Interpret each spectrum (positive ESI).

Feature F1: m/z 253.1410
57.0706 Th / 6 = C4H9+
67.0900 Th / 5
70.0752 Th / 5
81.0701 Th / 6 = C6H9+
112.0354 Th / 5
123.0418 Th / 12 = C5H8NaO2+
179.0679 Th / 6 = C8H12NaO3+ (C4H10O lost)
253.1410 Th / 100 = C12H22NaO4+ (precursor)
Annotation?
Tentatively Dodecanedioic acid, O=C(O)CCCCCCCCCCC(=O)O or a related isomer (C12H22O4, [M+Na]+). Retention 5.0 min.
Ranked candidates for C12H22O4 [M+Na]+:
Dodecanedioic acid, O=C(O)CCCCCCCCCCC(=O)O, p=53%
something else, p=47%

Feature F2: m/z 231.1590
57.0703 Th / 100 = C4H9+
62.0605 Th / 86
81.0701 Th / 49 = C6H9+
83.0391 Th / 38
93.0701 Th / 40 = C7H9+
119.0859 Th / 77 = C9H11+
147.1172 Th / 69 = C11H15+ (CH8O4 lost)
161.0961 Th / 83 = C11H13O+ (CH10O3 lost)
175.1116 Th / 86
212.2381 Th / 56
213.1624 Th / 66
Identity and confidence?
Tentative composition C12H23O4+. Retention 5.0 min.

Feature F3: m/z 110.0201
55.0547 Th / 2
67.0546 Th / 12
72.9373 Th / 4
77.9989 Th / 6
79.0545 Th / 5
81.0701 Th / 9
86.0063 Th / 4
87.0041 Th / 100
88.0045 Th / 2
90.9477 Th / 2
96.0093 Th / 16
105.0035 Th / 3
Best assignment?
Not annotated. Retention 5.0 min.

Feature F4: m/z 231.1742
57.0704 Th / 24 = C4H9+
62.0603 Th / 26
71.0857 Th / 22 = C5H11+
81.0703 Th / 9 = C6H9+
83.0491 Th / 9 = C5H7O+
130.0466 Th / 10
131.1128 Th / 10
157.1018 Th / 10 = C12H13+ (C4H10O lost)
161.0960 Th / 21 = C11H13O+ (C5H10 lost)
175.1115 Th / 15 = C12H15O+ (C4H8 lost)
199.0383 Th / 9
212.2382 Th / 13
213.1633 Th / 13 = C16H21+ (H2O lost)
231.1744 Th / 100 = C16H23O+ (precursor)
Which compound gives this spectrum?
Composition C16H23O+; not identified further. Retention 5.0 min.

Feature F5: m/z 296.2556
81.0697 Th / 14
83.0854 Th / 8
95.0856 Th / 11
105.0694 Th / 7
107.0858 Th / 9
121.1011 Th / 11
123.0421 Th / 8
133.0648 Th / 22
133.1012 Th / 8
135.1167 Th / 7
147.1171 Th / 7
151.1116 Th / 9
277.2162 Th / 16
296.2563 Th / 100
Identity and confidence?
Reads as inorganic or metal-containing ion. This scan alone may not settle the call. Retention 5.0 min.

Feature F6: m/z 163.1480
72.9374 Th / 25
79.0545 Th / 11 = C6H7+ (C6H12 lost)
81.0701 Th / 40 = C6H9+ (C6H10 lost)
90.9479 Th / 12
93.0699 Th / 39 = C7H9+ (C5H10 lost)
95.0855 Th / 24 = C7H11+ (C5H8 lost)
103.0544 Th / 18
107.0855 Th / 91 = C8H11+ (C4H8 lost)
113.9637 Th / 83
121.1011 Th / 39 = C9H13+ (C3H6 lost)
131.0491 Th / 54
131.9743 Th / 42
135.1168 Th / 17 = C10H15+ (C2H4 lost)
163.1482 Th / 100 = C12H19+ (precursor)
Which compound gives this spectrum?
Tentative composition C12H19+. Retention 5.1 min.

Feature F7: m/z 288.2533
55.0545 Th / 5 = C4H7+
81.0699 Th / 8 = C6H9+
90.9765 Th / 43
102.0551 Th / 20 = C4H8NO2+
116.0706 Th / 57 = C5H10NO2+
147.1177 Th / 6 = C11H15+
159.0808 Th / 7
173.1327 Th / 5
192.0222 Th / 7
220.9340 Th / 15
271.2422 Th / 7
288.2535 Th / 100 = C16H34NO3+ (precursor)
Which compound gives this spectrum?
Likely formula C16H33NO3 ([M+H]+, ion C16H34NO3+). This scan alone may not settle the call. Retention 5.2 min.
Ranked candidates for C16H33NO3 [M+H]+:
CCCCCCCC(O)CC(=O)NC(CO)CCCC (in silico), p=6%
CCCCCCCC(O)CC(=O)NCCCCCCO (in silico), p=4%
something else, p=90%

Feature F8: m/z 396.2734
50.0563 Th / 5
121.1018 Th / 6 = C9H13+
209.0783 Th / 19
250.1782 Th / 7
332.2588 Th / 17 = C21H34NO2+ (CH2O2 + H2O lost)
334.2373 Th / 10 = C20H32NO3+ (C2H6O2 lost)
360.2519 Th / 53
378.2637 Th / 63 = C22H36NO4+ (H2O lost)
396.2729 Th / 100 = C22H38NO5+ (precursor)
What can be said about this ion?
Tentative composition C22H38NO5+. Retention 5.2 min.

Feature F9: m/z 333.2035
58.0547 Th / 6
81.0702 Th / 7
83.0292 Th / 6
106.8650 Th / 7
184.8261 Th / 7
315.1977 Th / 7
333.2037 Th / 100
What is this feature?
Tentative composition C18H30NaO4+. This scan alone may not settle the call. Retention 5.2 min.

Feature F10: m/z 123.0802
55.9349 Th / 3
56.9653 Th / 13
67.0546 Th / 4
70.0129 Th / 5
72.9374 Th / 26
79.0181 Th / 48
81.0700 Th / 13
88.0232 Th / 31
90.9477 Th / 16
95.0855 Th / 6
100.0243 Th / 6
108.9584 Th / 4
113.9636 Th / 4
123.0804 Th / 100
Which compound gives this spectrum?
Likely formula C8H10O ([M+H]+, ion C8H11O+). Retention 5.2 min.

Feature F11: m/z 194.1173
58.0657 Th / 17 = C3H8N+
81.0698 Th / 3 = C6H9+
84.9602 Th / 4
105.0697 Th / 3 = C8H9+ (C3H7NO2 lost)
107.0493 Th / 2 = C7H7O+ (C4H9NO lost)
121.1012 Th / 3 = C9H13+ (C2H3NO2 lost)
134.0686 Th / 2
135.0440 Th / 49 = C8H7O2+ (C3H9N lost)
149.0963 Th / 2 = C10H13O+ (CH3NO lost)
153.0542 Th / 4
161.0589 Th / 4
162.0631 Th / 3
189.0437 Th / 4
194.1175 Th / 100 = C11H16NO2+ (precursor)
Which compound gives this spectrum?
Tentatively (4-carboxyphenyl)methyl-trimethylazanium, C[N+](C)(C)Cc1ccc(C(=O)O)cc1 (C11H16NO2, [M]+). Retention 5.3 min.
Ranked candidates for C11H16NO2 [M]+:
(4-carboxyphenyl)methyl-trimethylazanium, C[N+](C)(C)Cc1ccc(C(=O)O)cc1, p=53%
(3-carboxyphenyl)methyl-trimethylazanium, C[N+](C)(C)Cc1cccc(C(=O)O)c1, p=6%
something else, p=41%

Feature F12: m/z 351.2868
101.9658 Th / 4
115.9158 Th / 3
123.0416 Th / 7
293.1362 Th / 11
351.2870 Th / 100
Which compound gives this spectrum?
Tentative composition C20H40NaO3+. Retention 5.4 min.

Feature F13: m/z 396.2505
79.9785 Th / 5
84.0811 Th / 9 = C5H10N+
107.0215 Th / 5
109.1013 Th / 7 = C8H13+
123.0413 Th / 9
167.1106 Th / 6
209.0771 Th / 9
224.2372 Th / 100 = C15H30N+
225.2421 Th / 6
242.2480 Th / 42 = C15H32NO+
267.9389 Th / 6
378.2407 Th / 19 = C18H37NO5P+ (H2O lost)
Annotation?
Likely formula C18H38NO6P ([M+H]+, ion C18H39NO6P+). Retention 5.4 min.

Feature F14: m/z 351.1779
56.9298 Th / 16
59.0342 Th / 15
91.9564 Th / 18
123.0415 Th / 41 = C5H8NaO2+
127.1696 Th / 18
263.1261 Th / 22 = C13H20NaO4+ (C4H8O2 lost)
293.1357 Th / 77 = C14H22NaO5+ (C3H6O lost)
339.1283 Th / 21
351.1779 Th / 100 = C17H28NaO6+ (precursor)
What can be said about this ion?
Tentative composition C17H28NaO6+. Retention 5.5 min.

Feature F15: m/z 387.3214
69.0703 Th / 4
70.0655 Th / 33 = C4H8N+
95.0854 Th / 4 = C7H11+
109.1009 Th / 5 = C8H13+
115.0865 Th / 100 = C5H11N2O+
116.0706 Th / 11 = C5H10NO2+
123.0422 Th / 6
203.0700 Th / 5
300.9099 Th / 4
351.2994 Th / 6
369.3123 Th / 12 = C21H41N2O3+ (H2O lost)
387.3219 Th / 5 = C21H43N2O4+ (precursor)
What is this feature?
Tentatively 3-hydroxyhexadecanoyl ornithine, CCCCCCCCCCCCCC(O)CC(=O)NC(CCCN)C(=O)O or a related isomer (C21H42N2O4, [M+H]+). Retention 5.5 min.
Ranked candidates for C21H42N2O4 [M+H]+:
3-hydroxyhexadecanoyl ornithine, CCCCCCCCCCCCCC(O)CC(=O)NC(CCCN)C(=O)O, p=56%
something else, p=44%

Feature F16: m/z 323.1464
69.0702 Th / 6 = C5H9+
87.0181 Th / 7
93.0700 Th / 9 = C7H9+
95.0856 Th / 11 = C7H11+
106.9780 Th / 8
123.0410 Th / 11 = C5H8NaO2+
135.1166 Th / 7 = C10H15+
235.1303 Th / 18 = C12H20NaO3+ (C3H4O3 lost)
265.1053 Th / 16 = C12H18NaO5+ (C3H6O lost)
291.1991 Th / 7
299.9315 Th / 8
323.1472 Th / 100 = C15H24NaO6+ (precursor)
What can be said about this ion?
Tentative composition C15H24NaO6+. Retention 5.5 min.

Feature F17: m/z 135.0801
79.0544 Th / 5 = C6H7+ (C3H4O lost)
91.0542 Th / 10 = C7H7+ (C2H4O lost)
93.0698 Th / 3
105.0700 Th / 10 = C8H9+ (CH2O lost)
107.0856 Th / 100 = C8H11+ (CO lost)
108.0887 Th / 5
109.0648 Th / 7 = C7H9O+ (C2H2 lost)
119.0604 Th / 2
135.0805 Th / 15 = C9H11O+ (precursor)
Best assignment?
Likely formula C9H10O ([M+H]+, ion C9H11O+). Retention 5.5 min.
Ranked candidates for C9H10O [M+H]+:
3,4-Dimethylbenzaldehyde, Cc1ccc(C=O)cc1C, p=15%
2,4-Dimethylbenzaldehyde, Cc1ccc(C=O)c(C)c1, p=7%
3,5-Dimethylbenzaldehyde, Cc1cc(C)cc(C=O)c1, p=4%
something else, p=74%

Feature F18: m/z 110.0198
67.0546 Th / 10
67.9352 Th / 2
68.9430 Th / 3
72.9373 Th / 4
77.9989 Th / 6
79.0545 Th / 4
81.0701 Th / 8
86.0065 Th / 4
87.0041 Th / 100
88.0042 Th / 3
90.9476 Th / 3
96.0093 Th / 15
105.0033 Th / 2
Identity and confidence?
Not annotated. Retention 5.5 min.

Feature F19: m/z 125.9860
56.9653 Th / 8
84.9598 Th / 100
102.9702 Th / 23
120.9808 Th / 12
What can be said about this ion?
Reads as calcium adduct ion (CaC3H4NO2+). Retention 5.6 min.

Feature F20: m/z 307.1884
57.0705 Th / 10 = C4H9+
69.0703 Th / 14 = C5H9+
81.0700 Th / 32 = C6H9+
83.0859 Th / 9 = C6H11+
95.0855 Th / 37 = C7H11+
109.1012 Th / 18 = C8H13+
121.1012 Th / 8 = C9H13+
123.1167 Th / 18 = C9H15+
135.1166 Th / 8 = C10H15+
137.1326 Th / 17 = C10H17+
149.1324 Th / 12 = C11H17+
249.1091 Th / 10 = C12H18NaO4+ (C4H10 lost)
289.1800 Th / 12
307.1882 Th / 100 = C16H28NaO4+ (precursor)
What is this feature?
Tentative composition C16H28NaO4+. This scan alone may not settle the call. Retention 5.6 min.

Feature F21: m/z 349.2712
122.0286 Th / 1
123.0425 Th / 1 = C5H8NaO2+
170.9300 Th / 2
256.2227 Th / 2
293.2093 Th / 13 = C16H30NaO3+ (C4H8 lost)
302.9443 Th / 2
349.2713 Th / 100 = C20H38NaO3+ (precursor)
Annotation?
Tentative composition C20H38NaO3+. This ion alone may not settle the call. Retention 5.6 min.

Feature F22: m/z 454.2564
69.0703 Th / 7 = C5H9+
83.0856 Th / 14 = C6H11+
88.0392 Th / 21 = C3H6NO2+
95.0856 Th / 7 = C7H11+
97.1012 Th / 7 = C7H13+
98.9841 Th / 17 = H4O4P+
123.0420 Th / 9
155.0101 Th / 30 = C3H8O5P+
196.9996 Th / 7 = C8H6O4P+
236.2376 Th / 39 = C16H30N+
282.2427 Th / 100 = C17H32NO2+
282.2707 Th / 10
300.2535 Th / 9 = C17H34NO3+
449.8180 Th / 6
What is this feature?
A weak lead: LPS O-14:1, C20H40NO8P, [M+H]+. Retention 5.7 min.

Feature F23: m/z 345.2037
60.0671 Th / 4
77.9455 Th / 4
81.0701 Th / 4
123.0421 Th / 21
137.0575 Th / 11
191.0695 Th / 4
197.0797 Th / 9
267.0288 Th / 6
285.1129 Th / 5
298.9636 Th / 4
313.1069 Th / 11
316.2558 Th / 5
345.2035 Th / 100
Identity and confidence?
Tentative composition C19H30NaO4+. This scan alone may not settle the call. Retention 5.7 min.

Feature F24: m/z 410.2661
81.0701 Th / 7 = C6H9+
84.0448 Th / 7 = C4H6NO+
84.0809 Th / 13 = C5H10N+
97.1007 Th / 8 = C7H13+
121.1016 Th / 7 = C9H13+
130.0499 Th / 8 = C5H8NO3+
148.0602 Th / 19
155.0104 Th / 7 = C3H8O5P+
156.1379 Th / 6 = C9H18NO+
238.2527 Th / 100 = C16H32N+
239.2564 Th / 8
256.2637 Th / 41 = C16H34NO+
392.2562 Th / 19 = C19H39NO5P+ (H2O lost)
410.2659 Th / 26 = C19H41NO6P+ (precursor)
What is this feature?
Likely the lipid LPE O-14:1 (C19H40NO6P, [M+H]+). Retention 5.7 min.

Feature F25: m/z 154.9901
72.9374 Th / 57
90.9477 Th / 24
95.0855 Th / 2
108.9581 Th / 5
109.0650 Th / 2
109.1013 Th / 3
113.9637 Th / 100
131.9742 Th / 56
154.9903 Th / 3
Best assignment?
Reads as inorganic or metal-containing ion. Retention 5.7 min.

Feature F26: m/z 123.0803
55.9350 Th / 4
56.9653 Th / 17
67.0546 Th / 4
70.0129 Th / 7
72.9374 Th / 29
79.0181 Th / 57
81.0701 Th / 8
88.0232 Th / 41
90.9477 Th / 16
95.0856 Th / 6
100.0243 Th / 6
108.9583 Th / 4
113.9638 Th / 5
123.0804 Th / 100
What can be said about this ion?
Likely formula C8H10O ([M+H]+, ion C8H11O+). Retention 5.7 min.

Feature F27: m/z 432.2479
103.8908 Th / 5
113.0589 Th / 5 = C6H9O2+
123.0417 Th / 10 = C5H8NaO2+
133.8576 Th / 6
176.9930 Th / 33 = C3H7NaO5P+
239.0654 Th / 7 = C6H17NaO6P+
389.2071 Th / 100 = C17H35NaO6P+ (C2H5N lost)
432.2439 Th / 29 = C19H40NNaO6P+ (precursor)
What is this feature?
Likely the lipid LPE O-14:1 (C19H40NO6P, [M+Na]+). Retention 5.7 min.

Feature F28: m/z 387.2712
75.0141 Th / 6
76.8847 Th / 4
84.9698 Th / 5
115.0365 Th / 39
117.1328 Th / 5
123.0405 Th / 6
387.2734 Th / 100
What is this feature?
Unknown. Retention 5.8 min.

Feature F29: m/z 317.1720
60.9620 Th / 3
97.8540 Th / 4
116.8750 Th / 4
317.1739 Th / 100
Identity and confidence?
Tentative composition C17H26NaO4+. Retention 5.9 min.

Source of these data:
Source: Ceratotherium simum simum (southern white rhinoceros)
Acquired on: Q Exactive
Preparation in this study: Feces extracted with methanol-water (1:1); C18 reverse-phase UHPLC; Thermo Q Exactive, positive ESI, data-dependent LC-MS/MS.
Material: feces
Sex: female
Setting: zoo
Latitude and longitude as deposited: 32.88 N, 117.23 W
Extract: methanol-water (1:1)
Health: healthy
Method: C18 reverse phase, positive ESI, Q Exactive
Dataset: SD Zoo - Rhino fecal samples 2019
Keywords: Rhino, fecal
Repository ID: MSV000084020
